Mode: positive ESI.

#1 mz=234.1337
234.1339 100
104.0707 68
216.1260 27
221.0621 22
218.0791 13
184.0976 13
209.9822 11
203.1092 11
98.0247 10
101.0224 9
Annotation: Ion C10H20NO5+, likely [M+H]+ of C10H19NO5; structure open. It comes off at 197 s.

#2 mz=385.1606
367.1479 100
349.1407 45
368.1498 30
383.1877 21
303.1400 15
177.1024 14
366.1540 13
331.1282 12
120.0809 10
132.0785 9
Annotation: Mass differences fit 2 H2O to 349.1407, 3 H2O to 331.1282. Candidate ion formulas, none certain: C17H25N2O8+ 0.64. If right, neutral C17H24N2O8, [M+H]+. Assuming C17H25N2O8+: fragments: 367.1479 C17H23N2O7+, 349.1407 C17H21N2O6+, 331.1282 C17H19N2O5+, 177.1024 C10H13N2O+, 120.0809 C8H10N+. It comes off at 197 s.

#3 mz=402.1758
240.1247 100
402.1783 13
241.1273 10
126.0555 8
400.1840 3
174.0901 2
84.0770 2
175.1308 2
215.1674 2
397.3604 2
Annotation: Ion C18H28NO9+, likely [M+H]+ of C18H27NO9; structure open. A better scan would help confirm this. It comes off at 198 s.
Annotated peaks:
- m/z 126.0555 C6H8NO2+
- m/z 240.1247 C12H18NO4+ (C6H10O5 lost)
- m/z 402.1783 C18H28NO9+ (precursor)

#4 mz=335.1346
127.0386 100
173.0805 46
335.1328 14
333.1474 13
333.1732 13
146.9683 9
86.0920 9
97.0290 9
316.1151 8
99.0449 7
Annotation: Mass differences fit C6H10O5 to 173.0805. Fragments with one fitting formula: 99.0449 C5H7O2+. It comes off at 199 s.

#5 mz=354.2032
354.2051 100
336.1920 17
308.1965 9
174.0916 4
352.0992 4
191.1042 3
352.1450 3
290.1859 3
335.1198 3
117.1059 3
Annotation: Mass differences fit H2O to 336.1920, CH2O2 to 308.1965, CH2O2 + H2O to 290.1859. Candidate ion formulas, none certain: C17H28N3O5+ 0.70. If right, neutral C17H27N3O5, [M+H]+. Assuming C17H28N3O5+: peaks explained: 336.1920 C17H26N3O4+, 308.1965 C16H26N3O3+, 290.1859 C16H24N3O2+, 191.1042 C7H15N2O4+, 174.0916 C11H12NO+. It comes off at 200 s.

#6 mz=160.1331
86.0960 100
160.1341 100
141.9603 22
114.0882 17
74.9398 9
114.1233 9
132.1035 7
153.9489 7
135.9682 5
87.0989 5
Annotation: Composition C8H18NO2+; not identified further. A better scan would help confirm this. It comes off at 200 s.
Annotated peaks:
- m/z 86.0960 C5H12N+ (C3H6O2 lost)
- m/z 160.1341 C8H18NO2+ (precursor)

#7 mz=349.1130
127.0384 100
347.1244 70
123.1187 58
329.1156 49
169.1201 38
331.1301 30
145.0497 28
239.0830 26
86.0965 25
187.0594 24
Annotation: Mass differences fit C6H10O5 to 187.0594. Fragments with one fitting formula: 86.0965 C5H12N+. It comes off at 201 s.

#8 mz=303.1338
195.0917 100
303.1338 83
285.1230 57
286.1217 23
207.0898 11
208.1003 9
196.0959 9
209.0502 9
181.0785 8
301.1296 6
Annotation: Best ion formula, uncertain: C16H19N2O4+. It comes off at 201 s.
Possible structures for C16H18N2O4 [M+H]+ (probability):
- Aspergillspin B, OCC(O)C(O)CC(O)c1nccc2c1[nH]c1ccccc12, p=21%
- something else, p=79%
Annotated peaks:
- m/z 195.0917 C13H11N2+ (C3H8O4 lost)
- m/z 207.0898 C11H13NO3+•
- m/z 285.1230 C16H17N2O3+ (H2O lost)
- m/z 303.1338 C16H19N2O4+ (precursor)

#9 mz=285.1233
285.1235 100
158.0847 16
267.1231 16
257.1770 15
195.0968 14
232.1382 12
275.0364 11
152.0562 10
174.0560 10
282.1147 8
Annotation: Best ion formula, uncertain: C16H17N2O3+. A better scan would help confirm this. It comes off at 203 s.

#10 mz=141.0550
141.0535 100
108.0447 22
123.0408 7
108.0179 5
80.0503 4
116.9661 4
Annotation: Ion C7H9O3+, likely [M+H]+ of C7H8O3; structure open. It comes off at 204 s.

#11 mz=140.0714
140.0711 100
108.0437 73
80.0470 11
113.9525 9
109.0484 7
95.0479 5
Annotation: Ion C7H10NO2+, likely [M+H]+ of C7H9NO2; structure open. A better scan would help confirm this. It comes off at 205 s.
Annotated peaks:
- m/z 108.0437 C6H6NO+ (CH4O lost)
- m/z 140.0711 C7H10NO2+ (precursor)

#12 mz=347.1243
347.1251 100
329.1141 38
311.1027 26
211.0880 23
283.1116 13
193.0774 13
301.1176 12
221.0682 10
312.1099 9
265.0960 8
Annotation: Ion C17H19N2O6+, likely [M+H]+ of C17H18N2O6; structure open. It comes off at 207 s.
Possible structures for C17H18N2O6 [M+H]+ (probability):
- Nifedipine, COC(=O)C1=C(C)NC(C)=C(C(=O)OC)C1c1ccccc1[N+](=O)[O-], p=23%
- something else, p=77%
Annotated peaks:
- m/z 193.0774 C13H9N2+ (C4H10O6 lost)
- m/z 211.0880 C13H11N2O+ (C4H8O5 lost)
- m/z 221.0682 C11H11NO4+•
- m/z 265.0960 C16H13N2O2+ (CH6O4 lost)
- m/z 301.1176 C16H17N2O4+ (CH2O2 lost)
- m/z 311.1027 C17H15N2O4+ (2 H2O lost)
- m/z 312.1099 C17H16N2O4+•
- m/z 329.1141 C17H17N2O5+ (H2O lost)

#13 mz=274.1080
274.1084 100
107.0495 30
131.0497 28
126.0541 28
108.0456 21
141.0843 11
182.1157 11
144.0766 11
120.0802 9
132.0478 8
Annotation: Ion C15H16NO4+, likely [M+H]+ of C15H15NO4; structure open. It comes off at 207 s.

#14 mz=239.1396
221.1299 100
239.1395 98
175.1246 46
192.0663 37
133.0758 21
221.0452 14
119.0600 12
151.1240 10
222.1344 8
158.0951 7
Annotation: Best ion formula, uncertain: C12H19N2O3+. It comes off at 209 s.
Annotated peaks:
- m/z 119.0600 C7H7N2+ (C5H12O3 lost)
- m/z 133.0758 C8H9N2+ (C4H10O3 lost)
- m/z 151.1240 C9H15N2+ (C3H4O3 lost)
- m/z 175.1246 C11H15N2+ (CH2O2 + H2O lost)
- m/z 221.1299 C12H17N2O2+ (H2O lost)
- m/z 239.1395 C12H19N2O3+ (precursor)

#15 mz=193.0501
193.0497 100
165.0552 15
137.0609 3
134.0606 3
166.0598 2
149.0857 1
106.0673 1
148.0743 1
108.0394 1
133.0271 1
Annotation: Composition C10H9O4+; not identified further. A better scan would help confirm this. It comes off at 210 s.
Annotated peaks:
- m/z 137.0609 C8H9O2+ (C2O2 lost)
- m/z 165.0552 C9H9O3+ (CO lost)
- m/z 193.0497 C10H9O4+ (precursor)

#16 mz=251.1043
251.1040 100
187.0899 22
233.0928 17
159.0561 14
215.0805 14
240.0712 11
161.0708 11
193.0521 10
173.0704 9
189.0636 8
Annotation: Best ion formula, uncertain: C12H15N2O4+. A better scan would help confirm this. It comes off at 211 s.

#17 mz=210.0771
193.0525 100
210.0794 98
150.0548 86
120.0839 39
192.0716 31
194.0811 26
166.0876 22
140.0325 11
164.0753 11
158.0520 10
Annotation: Mass differences fit CO2 to 166.0876. It comes off at 211 s.

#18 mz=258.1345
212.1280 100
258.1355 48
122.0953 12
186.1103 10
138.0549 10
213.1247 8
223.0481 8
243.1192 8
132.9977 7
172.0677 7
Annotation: Ion C12H20NO5+, likely [M+H]+ of C12H19NO5; structure open. It comes off at 212 s.
Annotated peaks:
- m/z 138.0549 C7H8NO2+ (C5H12O3 lost)
- m/z 212.1280 C11H18NO3+ (CH2O2 lost)
- m/z 258.1355 C12H20NO5+ (precursor)

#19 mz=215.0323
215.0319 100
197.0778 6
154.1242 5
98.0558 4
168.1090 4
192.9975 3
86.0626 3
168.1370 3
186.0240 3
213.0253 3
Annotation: Best ion formula, uncertain: C10H8NaO4+. This ion alone may not settle the call. It comes off at 214 s.

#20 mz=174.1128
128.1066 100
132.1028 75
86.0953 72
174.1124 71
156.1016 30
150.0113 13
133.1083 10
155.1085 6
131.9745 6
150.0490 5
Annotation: Ion C8H16NO3+, likely [M+H]+ of C8H15NO3; structure open. Class: Carboxylic acids and derivatives. A better scan would help confirm this. It comes off at 215 s.
Possible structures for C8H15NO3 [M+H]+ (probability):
- N-acetyl-l-leucine, CC(=O)NC(CC(C)C)C(=O)O, p=46%
- N-Acetyl-allo-isoleucine, CCC(C)C(NC(C)=O)C(=O)O, p=9%
- N-acetyl-d-norleucine, CCCCC(NC(C)=O)C(=O)O, p=3%
- something else, p=42%
Annotated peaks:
- m/z 128.1066 C7H14NO+ (CH2O2 lost)
- m/z 132.1028 C6H14NO2+ (C2H2O lost)
- m/z 156.1016 C8H14NO2+ (H2O lost)
- m/z 174.1124 C8H16NO3+ (precursor)

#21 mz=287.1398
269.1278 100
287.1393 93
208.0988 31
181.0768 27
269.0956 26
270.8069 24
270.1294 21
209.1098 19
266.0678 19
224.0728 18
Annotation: Ion C16H19N2O3+, likely [M+H]+ of C16H18N2O3; structure open. It comes off at 215 s.

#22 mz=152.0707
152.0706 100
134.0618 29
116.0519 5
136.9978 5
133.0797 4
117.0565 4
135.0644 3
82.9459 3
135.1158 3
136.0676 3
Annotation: Ion C8H10NO2+, likely [M+H]+ of C8H9NO2; structure open. It comes off at 217 s.

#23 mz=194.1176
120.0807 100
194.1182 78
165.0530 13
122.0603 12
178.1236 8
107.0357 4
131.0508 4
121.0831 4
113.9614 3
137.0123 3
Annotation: Ion C11H16NO2+, likely [M+H]+ of C11H15NO2; structure open. A better scan would help confirm this. It comes off at 217 s.
Annotated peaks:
- m/z 120.0807 C8H10N+ (C3H6O2 lost)
- m/z 122.0603 C7H8NO+ (C4H8O lost)
- m/z 194.1182 C11H16NO2+ (precursor)

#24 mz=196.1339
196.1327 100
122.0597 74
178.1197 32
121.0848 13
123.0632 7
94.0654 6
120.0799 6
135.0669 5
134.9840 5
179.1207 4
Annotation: Composition C11H18NO2+; not identified further. A better scan would help confirm this. It comes off at 218 s.
Annotated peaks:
- m/z 94.0654 C6H8N+ (C5H10O2 lost)
- m/z 120.0799 C8H10N+ (C3H8O2 lost)
- m/z 122.0597 C7H8NO+ (C4H10O lost)
- m/z 196.1327 C11H18NO2+ (precursor)

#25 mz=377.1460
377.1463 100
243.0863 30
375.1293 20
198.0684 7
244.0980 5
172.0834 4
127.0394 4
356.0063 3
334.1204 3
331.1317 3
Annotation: Tentatively Riboflavin, Cc1cc2nc3c(=O)[nH]c(=O)nc-3n(CC(O)C(O)C(O)CO)c2cc1C (C17H20N4O6, [M+H]+). It comes off at 219 s.
Possible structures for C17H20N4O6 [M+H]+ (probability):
- Riboflavin, Cc1cc2nc3c(=O)[nH]c(=O)nc-3n(CC(O)C(O)C(O)CO)c2cc1C, p=58%
- Cc1ccc2c(nc3c(=O)[nH]c(=O)nc-3n2CC(O)C(O)C(O)CO)c1C, p=10%
- Cc1cc2nc3c(=O)n(O)c(=O)nc-3n(CC(O)C(O)CCO)c2cc1C (in silico), p=3%
- something else, p=29%
Annotated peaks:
- m/z 127.0394 C6H7O3+
- m/z 198.0684 C13H10O2+•
- m/z 244.0980 C14H14NO3+ (C3H7N3O3 lost)
- m/z 377.1463 C17H21N4O6+ (precursor)

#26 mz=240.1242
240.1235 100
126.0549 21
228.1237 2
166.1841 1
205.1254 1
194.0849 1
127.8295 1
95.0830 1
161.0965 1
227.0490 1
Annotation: Ion C12H18NO4+, likely [M+H]+ of C12H17NO4; structure open. A better scan would help confirm this. It comes off at 221 s.
Annotated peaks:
- m/z 126.0549 C6H8NO2+ (C6H10O2 lost)
- m/z 161.0965 C11H13O+ (CH5NO3 lost)
- m/z 240.1235 C12H18NO4+ (precursor)

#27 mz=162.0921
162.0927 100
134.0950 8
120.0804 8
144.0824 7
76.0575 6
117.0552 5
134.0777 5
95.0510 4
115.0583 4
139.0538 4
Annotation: Composition C10H12NO+; not identified further. A better scan would help confirm this. It comes off at 222 s.

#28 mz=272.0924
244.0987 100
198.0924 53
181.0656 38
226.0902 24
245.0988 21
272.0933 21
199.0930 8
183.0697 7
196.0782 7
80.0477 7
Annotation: Composition C15H14NO4+; not identified further. A better scan would help confirm this. It comes off at 223 s.
Annotated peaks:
- m/z 181.0656 C13H9O+ (C2H5NO3 lost)
- m/z 198.0924 C13H12NO+ (C2H2O3 lost)
- m/z 244.0987 C14H14NO3+ (CO lost)
- m/z 272.0933 C15H14NO4+ (precursor)

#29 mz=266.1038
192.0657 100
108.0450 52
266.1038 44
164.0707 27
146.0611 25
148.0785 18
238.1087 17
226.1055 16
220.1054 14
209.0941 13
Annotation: Ion C13H16NO5+, likely [M+H]+ of C13H15NO5; structure open. It comes off at 227 s.
Annotated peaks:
- m/z 108.0450 C6H6NO+ (C7H10O4 lost)
- m/z 146.0611 C9H8NO+ (C4H8O4 lost)
- m/z 164.0707 C9H10NO2+ (C4H6O3 lost)
- m/z 192.0657 C10H10NO3+ (C3H6O2 lost)
- m/z 238.1087 C12H16NO4+ (CO lost)
- m/z 266.1038 C13H16NO5+ (precursor)

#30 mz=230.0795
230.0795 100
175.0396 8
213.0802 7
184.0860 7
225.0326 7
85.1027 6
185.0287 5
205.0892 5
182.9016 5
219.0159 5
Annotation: Best ion formula, uncertain: C11H13NNaO3+. This ion alone may not settle the call. It comes off at 229 s.

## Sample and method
Organism: Mus musculus
MS platform: maXis
Treatment: saline, Streptococcus
Material: liver
Dataset: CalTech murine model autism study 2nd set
